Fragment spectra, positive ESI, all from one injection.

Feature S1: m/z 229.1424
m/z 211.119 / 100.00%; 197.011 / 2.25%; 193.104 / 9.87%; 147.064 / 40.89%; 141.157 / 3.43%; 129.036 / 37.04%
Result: Ion formula C12H21O4+; adduct and structure open. A better scan would help confirm this. Some main peaks are unassigned, so the spectrum may be mixed. It comes off at 0.1 min.

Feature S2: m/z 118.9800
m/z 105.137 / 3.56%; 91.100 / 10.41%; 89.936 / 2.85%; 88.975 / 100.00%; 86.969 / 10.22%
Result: Reads as inorganic or metal-containing ion. It comes off at 0.2 min.

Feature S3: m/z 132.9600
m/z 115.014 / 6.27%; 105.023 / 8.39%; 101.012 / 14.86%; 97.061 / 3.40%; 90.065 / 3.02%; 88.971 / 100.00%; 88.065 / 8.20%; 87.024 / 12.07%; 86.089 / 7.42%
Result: Reads as inorganic or metal-containing ion. A better scan would help confirm this. It comes off at 0.6 min.

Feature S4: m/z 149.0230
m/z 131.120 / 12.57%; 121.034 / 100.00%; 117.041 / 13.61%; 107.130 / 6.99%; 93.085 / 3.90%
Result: Best ion formula, uncertain: C8H5O3+. A better scan would help confirm this. Some main peaks are unassigned, so the spectrum may be mixed. It comes off at 0.9 min.

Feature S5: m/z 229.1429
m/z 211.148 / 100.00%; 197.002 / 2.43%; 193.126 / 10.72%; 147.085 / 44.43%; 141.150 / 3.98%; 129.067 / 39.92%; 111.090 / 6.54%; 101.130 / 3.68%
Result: Best ion formula, uncertain: C12H21O4+. A better scan would help confirm this. Some main peaks are unassigned, so the spectrum may be mixed. It comes off at 1.0 min.

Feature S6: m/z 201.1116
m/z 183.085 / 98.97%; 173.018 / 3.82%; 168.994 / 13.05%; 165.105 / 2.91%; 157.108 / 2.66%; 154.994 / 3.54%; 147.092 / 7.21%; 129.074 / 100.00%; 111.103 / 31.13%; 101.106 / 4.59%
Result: Best ion formula, uncertain: C10H17O4+. A better scan would help confirm this. Some main peaks are unassigned, so the spectrum may be mixed. It comes off at 1.0 min.

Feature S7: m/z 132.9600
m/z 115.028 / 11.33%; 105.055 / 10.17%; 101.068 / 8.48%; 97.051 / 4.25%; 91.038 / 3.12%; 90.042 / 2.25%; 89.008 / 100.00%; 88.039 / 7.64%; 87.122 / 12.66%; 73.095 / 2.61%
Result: Reads as inorganic or metal-containing ion. A better scan would help confirm this. It comes off at 1.3 min.

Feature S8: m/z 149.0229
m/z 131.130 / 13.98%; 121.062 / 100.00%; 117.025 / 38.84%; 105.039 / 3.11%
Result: Best ion formula, uncertain: C8H5O3+. A better scan would help confirm this. Some main peaks are unassigned, so the spectrum may be mixed. It comes off at 1.4 min.

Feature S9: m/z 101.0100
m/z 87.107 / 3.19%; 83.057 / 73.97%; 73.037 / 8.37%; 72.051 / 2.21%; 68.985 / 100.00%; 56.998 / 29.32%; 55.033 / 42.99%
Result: Reads as inorganic or metal-containing ion. A better scan would help confirm this. It comes off at 1.4 min.

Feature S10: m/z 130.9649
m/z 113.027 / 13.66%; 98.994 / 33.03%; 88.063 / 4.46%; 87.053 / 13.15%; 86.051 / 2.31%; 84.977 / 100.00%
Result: Reads as inorganic or metal-containing ion. A better scan would help confirm this. It comes off at 1.4 min.

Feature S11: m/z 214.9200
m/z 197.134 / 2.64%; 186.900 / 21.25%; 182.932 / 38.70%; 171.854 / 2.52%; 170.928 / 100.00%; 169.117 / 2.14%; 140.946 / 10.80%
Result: Reads as inorganic or metal-containing ion. It comes off at 1.5 min.

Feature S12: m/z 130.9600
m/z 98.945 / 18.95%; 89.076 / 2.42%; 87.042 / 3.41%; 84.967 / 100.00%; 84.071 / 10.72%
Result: Reads as inorganic or metal-containing ion. A better scan would help confirm this. It comes off at 1.7 min.

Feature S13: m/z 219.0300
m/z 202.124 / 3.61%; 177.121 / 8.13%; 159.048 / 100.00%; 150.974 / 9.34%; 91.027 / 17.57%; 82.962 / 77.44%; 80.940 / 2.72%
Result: Reads as inorganic or metal-containing ion. A better scan would help confirm this. It comes off at 1.8 min.

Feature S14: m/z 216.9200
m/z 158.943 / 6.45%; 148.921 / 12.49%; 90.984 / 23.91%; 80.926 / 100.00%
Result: Reads as inorganic or metal-containing ion. A better scan would help confirm this. It comes off at 1.8 min.

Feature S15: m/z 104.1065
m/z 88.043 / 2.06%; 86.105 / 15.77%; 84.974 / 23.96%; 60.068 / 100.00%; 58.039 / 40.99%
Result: Ion formula C5H14NO+; adduct and structure open. A better scan would help confirm this. Some main peaks are unassigned, so the spectrum may be mixed. It comes off at 1.9 min.

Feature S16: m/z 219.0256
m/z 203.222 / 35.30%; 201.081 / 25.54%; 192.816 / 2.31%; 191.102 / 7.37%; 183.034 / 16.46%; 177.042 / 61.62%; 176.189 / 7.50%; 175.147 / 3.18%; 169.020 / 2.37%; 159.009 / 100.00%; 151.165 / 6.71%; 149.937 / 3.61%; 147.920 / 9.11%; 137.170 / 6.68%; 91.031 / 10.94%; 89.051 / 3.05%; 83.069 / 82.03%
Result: Reads as inorganic or metal-containing ion. A better scan would help confirm this. It comes off at 1.9 min.

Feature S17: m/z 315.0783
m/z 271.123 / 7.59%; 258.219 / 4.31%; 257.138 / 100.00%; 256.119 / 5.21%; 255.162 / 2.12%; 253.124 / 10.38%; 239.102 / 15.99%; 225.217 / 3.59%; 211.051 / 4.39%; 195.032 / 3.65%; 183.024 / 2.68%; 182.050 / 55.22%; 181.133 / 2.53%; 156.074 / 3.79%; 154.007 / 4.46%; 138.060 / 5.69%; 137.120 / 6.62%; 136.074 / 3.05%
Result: Ion formula C10H16N2NaO8+; adduct and structure open. A better scan would help confirm this. Some main peaks are unassigned, so the spectrum may be mixed. It comes off at 2.0 min.

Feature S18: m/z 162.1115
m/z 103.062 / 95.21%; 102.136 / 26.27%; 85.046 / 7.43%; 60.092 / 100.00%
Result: Best ion formula, uncertain: C7H16NO3+. A better scan would help confirm this. Some main peaks are unassigned, so the spectrum may be mixed. It comes off at 2.1 min.

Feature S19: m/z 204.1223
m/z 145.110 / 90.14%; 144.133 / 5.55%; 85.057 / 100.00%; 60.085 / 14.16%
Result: Best ion formula, uncertain: C9H18NO4+. Some main peaks are unassigned, so the spectrum may be mixed. It comes off at 2.2 min.

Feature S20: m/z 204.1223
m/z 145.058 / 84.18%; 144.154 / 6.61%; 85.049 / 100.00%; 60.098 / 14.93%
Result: Best ion formula, uncertain: C9H18NO4+. A better scan would help confirm this. It comes off at 2.2 min.

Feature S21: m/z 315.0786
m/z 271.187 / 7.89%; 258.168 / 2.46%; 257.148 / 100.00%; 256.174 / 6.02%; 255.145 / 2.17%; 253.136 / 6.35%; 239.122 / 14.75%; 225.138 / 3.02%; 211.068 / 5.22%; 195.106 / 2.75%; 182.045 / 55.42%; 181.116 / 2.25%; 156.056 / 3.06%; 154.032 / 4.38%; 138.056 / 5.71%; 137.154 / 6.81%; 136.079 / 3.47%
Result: Best ion formula, uncertain: C10H16N2NaO8+. A better scan would help confirm this. Some main peaks are unassigned, so the spectrum may be mixed. It comes off at 2.6 min.

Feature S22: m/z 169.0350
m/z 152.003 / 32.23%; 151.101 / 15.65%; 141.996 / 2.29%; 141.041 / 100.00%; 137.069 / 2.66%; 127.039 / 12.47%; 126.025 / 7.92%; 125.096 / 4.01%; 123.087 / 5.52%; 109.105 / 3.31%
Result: Likely Uric acid, O=c1[nH]c(=O)c2[nH]c(O)nc2[nH]1 (C5H4N4O3, [M+H]+). A better scan would help confirm this. It comes off at 3.8 min.
Assigned peaks: 141.041 C4H5N4O2+ (CO lost)
Chance of each structure for C5H4N4O3 [M+H]+: Uric acid, O=c1[nH]c(=O)c2[nH]c(O)nc2[nH]1: 71%; none of these: 29%

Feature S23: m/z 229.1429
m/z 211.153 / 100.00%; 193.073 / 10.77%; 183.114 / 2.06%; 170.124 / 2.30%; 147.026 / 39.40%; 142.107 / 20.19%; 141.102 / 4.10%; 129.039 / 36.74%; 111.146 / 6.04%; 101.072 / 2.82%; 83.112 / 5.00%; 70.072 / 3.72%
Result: Best ion formula, uncertain: C12H21O4+. A better scan would help confirm this. Some main peaks are unassigned, so the spectrum may be mixed. It comes off at 4.3 min.

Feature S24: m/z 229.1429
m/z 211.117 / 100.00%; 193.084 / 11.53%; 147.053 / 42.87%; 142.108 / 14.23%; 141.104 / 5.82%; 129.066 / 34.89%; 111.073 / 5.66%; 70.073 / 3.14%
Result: Ion formula C12H21O4+; adduct and structure open. A better scan would help confirm this. Some main peaks are unassigned, so the spectrum may be mixed. It comes off at 4.9 min.

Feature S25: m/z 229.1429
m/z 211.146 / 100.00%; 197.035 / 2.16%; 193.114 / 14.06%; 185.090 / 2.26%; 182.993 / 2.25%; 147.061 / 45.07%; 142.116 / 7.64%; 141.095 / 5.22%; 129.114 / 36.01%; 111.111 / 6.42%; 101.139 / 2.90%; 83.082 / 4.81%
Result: Ion formula C12H21O4+; adduct and structure open. A better scan would help confirm this. Some main peaks are unassigned, so the spectrum may be mixed. It comes off at 5.7 min.

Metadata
Organism or sample type: Homo sapiens
Acquired on: LTQ Orbitrap Velos (Thermo Scientific)
Material: maternal plasma
Data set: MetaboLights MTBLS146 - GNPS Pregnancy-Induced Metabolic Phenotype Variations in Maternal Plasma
Keywords: Homo sapiens
MassIVE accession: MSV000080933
